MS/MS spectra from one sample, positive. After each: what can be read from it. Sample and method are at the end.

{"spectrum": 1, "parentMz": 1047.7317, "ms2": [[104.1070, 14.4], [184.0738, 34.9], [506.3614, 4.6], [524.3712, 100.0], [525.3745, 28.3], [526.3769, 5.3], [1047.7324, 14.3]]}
Ion formula C52H109N2O14P2+; adduct and structure open. Some main peaks are unassigned, so the spectrum may be mixed. tR 4.4 min.

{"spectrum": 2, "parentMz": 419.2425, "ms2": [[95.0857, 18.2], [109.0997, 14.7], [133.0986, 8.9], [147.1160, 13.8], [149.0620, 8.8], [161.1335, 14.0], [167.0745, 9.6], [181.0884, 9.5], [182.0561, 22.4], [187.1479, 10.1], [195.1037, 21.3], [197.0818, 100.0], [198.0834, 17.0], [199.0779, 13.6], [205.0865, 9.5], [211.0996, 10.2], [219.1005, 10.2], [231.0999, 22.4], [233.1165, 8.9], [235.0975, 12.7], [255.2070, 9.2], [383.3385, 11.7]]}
Ion formula C24H35O6+; adduct and structure open. A better scan would help confirm this. tR 4.1 min.
Peaks:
- 95.0857 C7H11+
- 147.1160 C11H15+
- 161.1335 C12H17+
- 187.1479 C14H19+
- 197.0818 C10H13O4+
- 205.0865 C12H13O3+
- 219.1005 C13H15O3+
- 233.1165 C14H17O3+
- 235.0975 C13H15O4+

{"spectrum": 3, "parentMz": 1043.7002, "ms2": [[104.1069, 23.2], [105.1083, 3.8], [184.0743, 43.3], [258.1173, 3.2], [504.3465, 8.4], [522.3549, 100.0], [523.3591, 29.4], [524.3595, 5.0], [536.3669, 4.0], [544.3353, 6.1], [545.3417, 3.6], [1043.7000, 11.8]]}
Ion formula C52H105N2O14P2+; adduct and structure open. Some main peaks are unassigned, so the spectrum may be mixed. tR 3.8 min.

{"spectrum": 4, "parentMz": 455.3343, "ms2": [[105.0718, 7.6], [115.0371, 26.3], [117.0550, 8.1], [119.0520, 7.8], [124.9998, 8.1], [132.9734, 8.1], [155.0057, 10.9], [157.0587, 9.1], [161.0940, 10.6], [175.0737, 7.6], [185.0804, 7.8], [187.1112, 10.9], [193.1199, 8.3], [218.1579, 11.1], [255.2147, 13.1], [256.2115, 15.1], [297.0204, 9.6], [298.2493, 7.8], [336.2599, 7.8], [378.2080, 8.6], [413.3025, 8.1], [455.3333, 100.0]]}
Tentative composition C24H48NaO6+. A better scan would help confirm this. tR 4.5 min.

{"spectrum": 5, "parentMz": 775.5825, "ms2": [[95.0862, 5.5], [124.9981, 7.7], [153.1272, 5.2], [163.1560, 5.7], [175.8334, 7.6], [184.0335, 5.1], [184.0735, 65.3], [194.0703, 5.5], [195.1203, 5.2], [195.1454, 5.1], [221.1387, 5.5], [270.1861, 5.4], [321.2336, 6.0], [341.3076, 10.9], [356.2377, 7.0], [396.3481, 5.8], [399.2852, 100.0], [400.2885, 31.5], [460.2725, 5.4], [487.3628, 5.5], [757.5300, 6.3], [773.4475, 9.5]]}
By mass alone: 163.1560 C6H19N4O+, 95.0862 C7H11+. No confident formula. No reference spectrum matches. tR 4.3 min.

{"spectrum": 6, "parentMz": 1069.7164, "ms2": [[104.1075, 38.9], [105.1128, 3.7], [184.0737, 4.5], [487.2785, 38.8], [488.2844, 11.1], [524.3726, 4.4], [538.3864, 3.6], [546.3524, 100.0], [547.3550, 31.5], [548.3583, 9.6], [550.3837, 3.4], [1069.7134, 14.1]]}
Ion formula C52H108N2NaO14P2+; adduct and structure open. Some main peaks are unassigned, so the spectrum may be mixed. tR 4.4 min.

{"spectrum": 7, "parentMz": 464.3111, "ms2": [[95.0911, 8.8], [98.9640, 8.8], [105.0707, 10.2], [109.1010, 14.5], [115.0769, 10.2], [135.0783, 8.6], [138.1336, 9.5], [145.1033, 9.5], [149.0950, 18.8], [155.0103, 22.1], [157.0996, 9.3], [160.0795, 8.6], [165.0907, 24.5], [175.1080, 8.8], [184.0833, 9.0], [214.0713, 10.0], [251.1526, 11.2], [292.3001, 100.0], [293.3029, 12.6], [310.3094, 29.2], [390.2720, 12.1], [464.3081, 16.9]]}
A weak lead: LPE O-18:2, C23H46NO6P, [M+H]+. tR 3.9 min.
Peaks:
- 105.0707 C8H9+
- 109.1010 C8H13+
- 155.0103 C3H8O5P+
- 165.0907 C10H13O2+
- 251.1526 C14H21NO3+•
- 292.3001 C20H38N+
- 310.3094 C20H40NO+

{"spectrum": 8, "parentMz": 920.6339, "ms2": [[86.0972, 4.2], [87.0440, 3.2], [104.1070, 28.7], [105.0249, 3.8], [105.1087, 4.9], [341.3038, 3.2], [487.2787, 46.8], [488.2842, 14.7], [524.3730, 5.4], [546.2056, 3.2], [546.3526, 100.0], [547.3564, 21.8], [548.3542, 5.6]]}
Tentative composition C52H91NO10P+. A better scan would help confirm this. tR 4.4 min.
Peaks:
- 86.0972 C5H12N+
- 104.1070 C5H14NO+

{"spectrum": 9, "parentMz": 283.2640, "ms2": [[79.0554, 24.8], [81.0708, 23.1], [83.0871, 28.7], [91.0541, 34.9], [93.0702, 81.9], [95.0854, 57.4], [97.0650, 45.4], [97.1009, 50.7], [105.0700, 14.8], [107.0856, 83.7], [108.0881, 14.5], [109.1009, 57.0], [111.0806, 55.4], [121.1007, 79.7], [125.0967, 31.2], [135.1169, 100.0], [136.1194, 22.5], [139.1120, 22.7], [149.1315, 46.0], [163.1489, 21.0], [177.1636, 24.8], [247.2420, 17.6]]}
C18H35O2+; most likely C18H34O2 as [M+H]+. No structure assigned. Class: Fatty Acyls. tR 4.4 min.
Peaks:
- 79.0554 C6H7+
- 81.0708 C6H9+
- 91.0541 C7H7+
- 93.0702 C7H9+
- 95.0854 C7H11+
- 97.0650 C6H9O+
- 97.1009 C7H13+
- 105.0700 C8H9+
- 107.0856 C8H11+
- 109.1009 C8H13+
- 111.0806 C7H11O+
- 121.1007 C9H13+
- 125.0967 C8H13O+
- 135.1169 C10H15+
- 139.1120 C9H15O+
- 247.2420 C18H31+ (loss of 2 H2O)

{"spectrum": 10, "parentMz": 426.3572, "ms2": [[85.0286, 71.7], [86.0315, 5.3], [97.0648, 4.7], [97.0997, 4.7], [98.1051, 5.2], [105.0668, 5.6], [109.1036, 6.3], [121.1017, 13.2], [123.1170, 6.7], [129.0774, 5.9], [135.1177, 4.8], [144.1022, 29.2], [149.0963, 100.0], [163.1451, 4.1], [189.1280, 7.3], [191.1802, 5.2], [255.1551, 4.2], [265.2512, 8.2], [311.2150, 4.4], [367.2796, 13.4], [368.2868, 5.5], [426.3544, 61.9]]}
Candidate ion formulas, none certain: C25H48NO4+ (score 0.67, explains 64%). Top candidate: [M+H]+ of C25H47NO4. If C25H48NO4+: peaks explained: 265.2512 C18H33O+, 191.1802 C14H23+, 189.1280 C13H17O+, 149.0963 C10H13O+, 144.1022 C7H14NO2+, 135.1177 C10H15+, 123.1170 C9H15+, 121.1017 C9H13+, 97.0648 C6H9O+, 85.0286 C4H5O2+. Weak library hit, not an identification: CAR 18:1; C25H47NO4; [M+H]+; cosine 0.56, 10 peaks. tR 4.2 min.

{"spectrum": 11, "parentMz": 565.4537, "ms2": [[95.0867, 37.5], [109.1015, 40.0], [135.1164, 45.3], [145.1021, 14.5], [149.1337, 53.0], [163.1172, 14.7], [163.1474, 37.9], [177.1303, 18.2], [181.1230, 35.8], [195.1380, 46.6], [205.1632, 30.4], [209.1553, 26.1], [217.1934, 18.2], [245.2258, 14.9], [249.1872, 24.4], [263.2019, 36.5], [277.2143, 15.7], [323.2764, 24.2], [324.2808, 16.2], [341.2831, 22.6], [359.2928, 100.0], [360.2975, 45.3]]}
By mass alone: 149.1337 C11H17+, 145.1021 C11H13+, 135.1164 C10H15+, 109.1015 C8H13+, 95.0867 C7H11+. No confident formula. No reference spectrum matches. tR 4.2 min.

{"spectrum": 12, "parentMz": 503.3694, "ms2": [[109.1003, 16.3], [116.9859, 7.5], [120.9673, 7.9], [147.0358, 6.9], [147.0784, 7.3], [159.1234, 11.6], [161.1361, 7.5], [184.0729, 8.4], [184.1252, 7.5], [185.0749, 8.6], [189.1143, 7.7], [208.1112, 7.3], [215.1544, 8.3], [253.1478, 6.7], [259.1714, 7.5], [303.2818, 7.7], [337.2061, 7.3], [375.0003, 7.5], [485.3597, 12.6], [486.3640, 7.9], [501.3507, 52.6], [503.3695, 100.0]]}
Precursor loses H2O to 485.3597. By mass alone: 159.1234 C6H15N4O+. No confident formula. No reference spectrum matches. tR 4.1 min.

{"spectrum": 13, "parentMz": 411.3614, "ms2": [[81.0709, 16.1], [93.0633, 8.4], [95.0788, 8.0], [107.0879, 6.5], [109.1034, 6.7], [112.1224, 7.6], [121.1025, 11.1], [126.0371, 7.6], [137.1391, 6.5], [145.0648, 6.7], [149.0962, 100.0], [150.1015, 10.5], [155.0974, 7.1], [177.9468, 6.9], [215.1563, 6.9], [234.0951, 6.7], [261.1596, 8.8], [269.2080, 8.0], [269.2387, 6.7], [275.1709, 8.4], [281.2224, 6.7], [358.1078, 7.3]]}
Tentative composition C29H47O+. tR 4.1 min.
Peaks:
- 81.0709 C6H9+
- 121.1025 C9H13+
- 145.0648 C10H9O+
- 149.0962 C10H13O+

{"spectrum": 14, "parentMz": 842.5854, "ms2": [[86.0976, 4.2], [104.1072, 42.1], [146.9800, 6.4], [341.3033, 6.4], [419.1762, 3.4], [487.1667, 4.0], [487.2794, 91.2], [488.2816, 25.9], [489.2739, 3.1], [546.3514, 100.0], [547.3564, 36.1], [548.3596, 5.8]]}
Tentative composition C46H85NO10P+. A better scan would help confirm this. tR 4.3 min.

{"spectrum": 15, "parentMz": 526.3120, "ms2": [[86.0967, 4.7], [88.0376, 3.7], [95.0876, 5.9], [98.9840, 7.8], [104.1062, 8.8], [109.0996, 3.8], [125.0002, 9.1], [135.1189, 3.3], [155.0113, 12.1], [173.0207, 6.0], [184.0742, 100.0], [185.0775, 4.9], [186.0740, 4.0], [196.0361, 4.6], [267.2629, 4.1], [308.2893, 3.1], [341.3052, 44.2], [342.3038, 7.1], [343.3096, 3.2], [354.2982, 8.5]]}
A weak lead: LPS 18:0, C24H48NO9P, [M+H]+. tR 4.1 min.
Peaks:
- 86.0967 C5H12N+
- 98.9840 H4O4P+
- 104.1062 C5H14NO+
- 125.0002 C2H6O4P+
- 155.0113 C3H8O5P+
- 173.0207 C3H10O6P+
- 184.0742 C5H15NO4P+
- 196.0361 C5H11NO5P+
- 341.3052 C21H41O3+

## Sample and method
Organism: Mus musculus
Instrument: impact
Material: feces
Genotype: ApoE knockout
Dataset: ApoE-Knockout Mice Hypoxia Antibiotics
Keywords: Fecal, Mouse, Hypoxia
Accession: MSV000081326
